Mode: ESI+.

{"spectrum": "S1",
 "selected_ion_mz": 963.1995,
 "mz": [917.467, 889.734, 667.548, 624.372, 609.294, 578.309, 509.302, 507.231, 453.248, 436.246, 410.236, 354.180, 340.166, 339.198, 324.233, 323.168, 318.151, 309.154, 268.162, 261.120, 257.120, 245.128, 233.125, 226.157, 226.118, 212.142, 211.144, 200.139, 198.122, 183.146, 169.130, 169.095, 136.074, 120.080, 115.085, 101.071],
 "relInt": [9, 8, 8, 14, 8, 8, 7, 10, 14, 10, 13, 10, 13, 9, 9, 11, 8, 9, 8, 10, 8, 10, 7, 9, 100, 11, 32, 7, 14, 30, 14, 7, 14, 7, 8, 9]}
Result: By mass alone: 120.080 C8H10N+, 101.071 C4H9N2O+. RT 5.1 min.

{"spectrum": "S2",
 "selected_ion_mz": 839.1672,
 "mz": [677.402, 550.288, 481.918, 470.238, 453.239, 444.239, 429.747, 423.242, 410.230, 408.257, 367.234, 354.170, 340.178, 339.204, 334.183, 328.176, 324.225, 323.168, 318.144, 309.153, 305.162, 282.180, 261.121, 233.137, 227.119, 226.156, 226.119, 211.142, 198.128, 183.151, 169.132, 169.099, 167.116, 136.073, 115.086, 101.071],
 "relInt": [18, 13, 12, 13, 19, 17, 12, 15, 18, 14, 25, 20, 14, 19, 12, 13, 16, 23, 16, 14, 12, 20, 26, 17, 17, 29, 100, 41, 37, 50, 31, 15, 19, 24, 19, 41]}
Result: By mass alone: 115.086 C5H11N2O+, 101.071 C4H9N2O+. RT 5.1 min.

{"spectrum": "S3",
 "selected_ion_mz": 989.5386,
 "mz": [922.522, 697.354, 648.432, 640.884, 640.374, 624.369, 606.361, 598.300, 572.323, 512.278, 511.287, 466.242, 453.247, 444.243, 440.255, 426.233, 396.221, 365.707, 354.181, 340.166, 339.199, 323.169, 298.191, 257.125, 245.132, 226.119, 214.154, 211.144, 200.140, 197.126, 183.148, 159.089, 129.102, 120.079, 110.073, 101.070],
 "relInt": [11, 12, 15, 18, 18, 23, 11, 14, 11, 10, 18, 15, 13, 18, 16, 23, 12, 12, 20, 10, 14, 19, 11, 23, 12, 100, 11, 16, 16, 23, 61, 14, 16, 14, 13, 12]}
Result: By mass alone: 129.102 C6H13N2O+, 101.070 C4H9N2O+. RT 5.4 min.

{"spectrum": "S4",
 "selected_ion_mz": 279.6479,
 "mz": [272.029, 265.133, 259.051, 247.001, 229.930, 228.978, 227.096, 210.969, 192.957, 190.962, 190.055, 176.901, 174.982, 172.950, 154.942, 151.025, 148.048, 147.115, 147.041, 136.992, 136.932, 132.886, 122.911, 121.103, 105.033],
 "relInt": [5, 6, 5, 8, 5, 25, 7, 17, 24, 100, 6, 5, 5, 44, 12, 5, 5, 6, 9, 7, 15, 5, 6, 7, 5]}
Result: Reads as inorganic or metal-containing ion. Estimated probability 0.65. RT 6.3 min.

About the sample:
Sample origin: Homo sapiens
MS platform: maXis
Material: breast milk
Clinical group: healthy
Extract: methanol-water (4:1)
Method: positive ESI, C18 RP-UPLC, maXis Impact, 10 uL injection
